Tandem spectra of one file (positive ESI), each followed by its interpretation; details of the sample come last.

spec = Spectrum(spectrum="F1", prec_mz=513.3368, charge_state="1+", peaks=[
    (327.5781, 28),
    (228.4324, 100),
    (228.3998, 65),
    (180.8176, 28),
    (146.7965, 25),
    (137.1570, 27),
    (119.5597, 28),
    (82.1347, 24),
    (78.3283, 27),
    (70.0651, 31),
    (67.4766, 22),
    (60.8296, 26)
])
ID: The ion is C22H46N6NaO6+. This ion alone may not settle the call. Much of the strong signal is not assigned to this ion. tR 12.0 min. CE 50.

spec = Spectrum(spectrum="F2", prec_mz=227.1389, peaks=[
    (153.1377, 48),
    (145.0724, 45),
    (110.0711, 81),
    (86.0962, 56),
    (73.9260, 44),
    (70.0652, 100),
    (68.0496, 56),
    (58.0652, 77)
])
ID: Neutral losses: C2H2O3 to 153.1377. Assigned ions: 86.0962 C5H12N+, 70.0652 C4H8N+, 58.0652 C3H8N+. Tentative composition C11H19N2O3+. Likely class: Carboxylic acids and derivatives. Estimated probability 0.76. tR 12.0 min. CE 50.

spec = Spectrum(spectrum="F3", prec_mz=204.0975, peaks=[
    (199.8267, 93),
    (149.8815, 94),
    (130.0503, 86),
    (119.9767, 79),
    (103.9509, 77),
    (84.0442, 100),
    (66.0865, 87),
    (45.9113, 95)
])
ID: The ion is C7H14N3O4+. A better scan would help confirm this. Much of the strong signal is not assigned to this ion. tR 12.0 min. CE 50.

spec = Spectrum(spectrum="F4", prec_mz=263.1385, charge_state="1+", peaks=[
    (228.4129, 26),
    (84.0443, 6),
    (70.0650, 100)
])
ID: Ion C14H19N2O3+, likely [M+H]+ of C14H18N2O3; structure open. Estimated probability 0.83. tR 12.0 min. CE 50.

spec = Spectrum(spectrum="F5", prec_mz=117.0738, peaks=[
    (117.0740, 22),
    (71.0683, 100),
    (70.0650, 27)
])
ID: Neutral losses: CH2O2 to 71.0683. The ion is C5H10NO2+. What was isolated is the M+1 isotope of that ion. tR 12.0 min. CE 50.

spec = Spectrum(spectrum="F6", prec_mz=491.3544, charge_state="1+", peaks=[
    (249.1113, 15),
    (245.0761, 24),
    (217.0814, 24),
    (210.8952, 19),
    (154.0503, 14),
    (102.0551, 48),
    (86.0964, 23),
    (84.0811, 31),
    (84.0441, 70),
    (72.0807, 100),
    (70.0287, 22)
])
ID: Ion C22H47N6O6+, likely [2M+H]+ of C11H23N3O3; structure open. This ion alone may not settle the call. Estimated probability 0.72. tR 12.1 min. CE 50.

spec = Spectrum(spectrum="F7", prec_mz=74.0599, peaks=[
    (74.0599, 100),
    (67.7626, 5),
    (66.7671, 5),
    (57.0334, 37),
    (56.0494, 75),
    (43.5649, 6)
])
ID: Neutral losses: NH3 to 57.0334, H2O to 56.0494. Main product ions: 57.0334 C3H5O+, 56.0494 C3H6N+. Ion C3H8NO+, likely [M+H]+ of C3H7NO; structure open. Estimated probability 0.89. tR 12.1 min. CE 50.
Possible structures for C3H7NO [M+H]+ (probability): Aminoacetone, CC(=O)CN 39% | Propanamide, CCC(N)=O 9% | 2-aminoprop-2-en-1-ol, C=C(N)CO 3% | other 49%

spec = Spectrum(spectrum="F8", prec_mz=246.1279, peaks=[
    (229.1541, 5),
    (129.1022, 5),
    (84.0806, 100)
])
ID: Small ions: 84.0806 C5H10N+. Candidate ion formulas, none certain: C18H16N+ (58% of fragment height). The spectrum may be mixed. tR 12.1 min. CE 50.

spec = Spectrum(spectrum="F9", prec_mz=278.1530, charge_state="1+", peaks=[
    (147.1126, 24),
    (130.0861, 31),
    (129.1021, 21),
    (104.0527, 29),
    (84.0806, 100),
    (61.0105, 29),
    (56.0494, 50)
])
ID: Peaks explained: 130.0861 C6H12NO2+, 84.0806 C5H10N+, 56.0494 C3H6N+. [M+H]+ of C11H23N3O3S; a weak lead is methionyllysine, CSCCC(N)C(=O)NC(CCCCN)C(=O)O or something close to it. Likely class: Carboxylic acids and derivatives. Estimated probability 0.66. tR 12.1 min. CE 50.
Possible structures for C11H23N3O3S [M+H]+ (probability): methionyllysine, CSCCC(N)C(=O)NC(CCCCN)C(=O)O 66% | other 34%

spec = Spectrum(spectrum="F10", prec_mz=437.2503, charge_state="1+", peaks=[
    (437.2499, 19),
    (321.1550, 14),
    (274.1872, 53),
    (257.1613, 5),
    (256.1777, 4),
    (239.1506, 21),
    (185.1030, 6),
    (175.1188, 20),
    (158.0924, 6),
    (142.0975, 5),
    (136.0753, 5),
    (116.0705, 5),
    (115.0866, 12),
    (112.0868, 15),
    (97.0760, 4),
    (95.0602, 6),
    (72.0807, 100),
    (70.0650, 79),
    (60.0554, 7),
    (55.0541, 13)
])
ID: Fragments: 72.0807 C4H10N+, 70.0650 C4H8N+. [M+H]+ of C20H32N6O5; a weak lead is Val-Arg-Tyr, CC(C)C(N)C(=O)NC(CCCN=C(N)N)C(=O)NC(Cc1ccc(O)cc1)C(=O)O or something close to it. Likely class: Polypeptides. Estimated probability 0.52. tR 12.1 min. CE 50.
Possible structures for C20H32N6O5 [M+H]+ (probability): Val-Arg-Tyr, CC(C)C(N)C(=O)NC(CCCN=C(N)N)C(=O)NC(Cc1ccc(O)cc1)C(=O)O 29% | other 71%

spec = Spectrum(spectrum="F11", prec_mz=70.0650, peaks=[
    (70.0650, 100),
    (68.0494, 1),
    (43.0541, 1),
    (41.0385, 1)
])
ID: Neutral losses: HCN to 43.0541. Assigned ions: 43.0541 C3H7+, 41.0385 C3H5+. The ion is C4H8N+. May be an in-source fragment. Estimated probability 0.99. tR 12.1 min. CE 50.

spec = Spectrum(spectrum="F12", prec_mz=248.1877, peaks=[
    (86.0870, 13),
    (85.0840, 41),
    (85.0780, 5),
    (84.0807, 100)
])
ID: Ion C11H24N3O3+, likely [M+H]+ of C11H23N3O3; structure open. What was isolated is the M+2 isotope of that ion. Estimated probability 0.77. tR 12.1 min. CE 50.

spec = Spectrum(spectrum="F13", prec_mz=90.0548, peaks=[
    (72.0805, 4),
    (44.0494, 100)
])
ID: Neutral losses: CH2O2 to 44.0494. Tentatively Alanine, CC(N)C(=O)O (C3H7NO2, [M+H]+). Likely class: Carboxylic acids and derivatives. Estimated probability 0.51. tR 12.1 min. CE 50.
Possible structures for C3H7NO2 [M+H]+ (probability): Alanine, CC(N)C(=O)O 51% | Sarcosine, CNCC(=O)O 13% | other 36%

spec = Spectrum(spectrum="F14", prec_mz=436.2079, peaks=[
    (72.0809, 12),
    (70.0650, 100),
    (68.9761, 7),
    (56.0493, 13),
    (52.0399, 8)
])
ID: Small ions: 72.0809 C4H10N+, 70.0650 C4H8N+, 56.0493 C3H6N+. tR 12.1 min. CE 50.

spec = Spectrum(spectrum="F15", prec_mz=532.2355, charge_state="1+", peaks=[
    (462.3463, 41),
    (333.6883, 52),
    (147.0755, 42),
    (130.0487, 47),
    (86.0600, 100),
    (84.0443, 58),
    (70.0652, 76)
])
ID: Main product ions: 86.0600 C4H8NO+, 70.0652 C4H8N+. Tentative composition C20H34N7O10+. Estimated probability 0.65. tR 12.1 min. CE 50.
Possible structures for C20H33N7O10 [M+H]+ (probability): NC(=O)CCC(NC(=O)C(CCC(N)=O)NC(=O)C(CCC(N)=O)NC(=O)C(N)CCC(=O)O)C(=O)O (in silico) 11% | other 89%

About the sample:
Species: Escherichia coli
Instrument: Thermo Orbitrap Exploris 240
Treatment: untreated growth control
Strain: clinical isolate
Material: culture supernatant
Time: 2 h
Sample metadata: timepoint: 2h; sample source: E coli bacteria medium supernatant
Dataset: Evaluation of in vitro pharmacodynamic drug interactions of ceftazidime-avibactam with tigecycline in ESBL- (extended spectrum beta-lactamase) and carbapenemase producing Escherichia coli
